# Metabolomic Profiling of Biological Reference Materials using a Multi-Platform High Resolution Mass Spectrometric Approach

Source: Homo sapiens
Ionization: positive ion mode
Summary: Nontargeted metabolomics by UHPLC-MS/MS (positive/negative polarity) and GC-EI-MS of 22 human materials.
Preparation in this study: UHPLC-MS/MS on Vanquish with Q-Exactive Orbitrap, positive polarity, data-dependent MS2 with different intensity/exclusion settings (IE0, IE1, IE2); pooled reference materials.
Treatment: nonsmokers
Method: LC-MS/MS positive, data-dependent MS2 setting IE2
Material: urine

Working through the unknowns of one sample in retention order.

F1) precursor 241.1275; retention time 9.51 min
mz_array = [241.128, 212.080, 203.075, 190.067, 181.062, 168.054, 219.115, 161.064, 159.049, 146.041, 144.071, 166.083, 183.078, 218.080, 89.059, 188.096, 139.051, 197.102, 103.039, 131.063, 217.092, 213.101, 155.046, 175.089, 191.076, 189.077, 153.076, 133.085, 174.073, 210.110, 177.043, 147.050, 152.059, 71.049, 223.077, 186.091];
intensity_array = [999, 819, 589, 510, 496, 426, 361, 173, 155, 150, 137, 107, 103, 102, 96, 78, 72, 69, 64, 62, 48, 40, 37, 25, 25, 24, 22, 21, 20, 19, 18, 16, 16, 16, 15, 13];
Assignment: Small ions: 89.059 C4H9O2+.

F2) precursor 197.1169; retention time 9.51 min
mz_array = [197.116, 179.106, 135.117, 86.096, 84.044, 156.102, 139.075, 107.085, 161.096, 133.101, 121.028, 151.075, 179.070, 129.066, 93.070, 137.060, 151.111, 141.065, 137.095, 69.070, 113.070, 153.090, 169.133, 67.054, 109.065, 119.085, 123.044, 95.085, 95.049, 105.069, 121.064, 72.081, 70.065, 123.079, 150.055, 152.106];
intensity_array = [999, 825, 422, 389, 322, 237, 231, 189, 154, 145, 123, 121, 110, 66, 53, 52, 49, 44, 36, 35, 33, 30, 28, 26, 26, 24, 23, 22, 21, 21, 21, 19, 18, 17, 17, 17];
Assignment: Precursor loses H2O to 179.106, 2 H2O to 161.096, C2H6O to 151.075, CH2O2 + H2O to 133.101. Small ions: 156.102 C8H14NO2+, 151.075 C9H11O2+, 137.060 C8H9O2+, 135.117 C10H15+, 133.101 C10H13+, 129.066 C5H9N2O2+, 107.085 C8H11+, 93.070 C7H9+, 86.096 C5H12N+. Possible markers: 86.096 (leucine or isoleucine immonium).

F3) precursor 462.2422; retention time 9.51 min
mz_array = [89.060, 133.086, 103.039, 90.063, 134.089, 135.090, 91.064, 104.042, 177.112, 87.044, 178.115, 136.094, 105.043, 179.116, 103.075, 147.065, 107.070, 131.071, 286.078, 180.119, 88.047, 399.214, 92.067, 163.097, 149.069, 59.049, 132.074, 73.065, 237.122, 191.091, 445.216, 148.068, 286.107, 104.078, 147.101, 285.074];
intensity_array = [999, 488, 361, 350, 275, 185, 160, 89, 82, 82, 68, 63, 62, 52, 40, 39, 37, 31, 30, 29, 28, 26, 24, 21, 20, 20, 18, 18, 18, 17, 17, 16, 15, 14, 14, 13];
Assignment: Small ions: 133.086 C6H13O3+, 103.039 C4H7O3+, 89.060 C4H9O2+, 87.044 C4H7O2+. Possible markers: 133.086 (polyethylene glycol unit), 89.060 (polyethylene glycol unit).
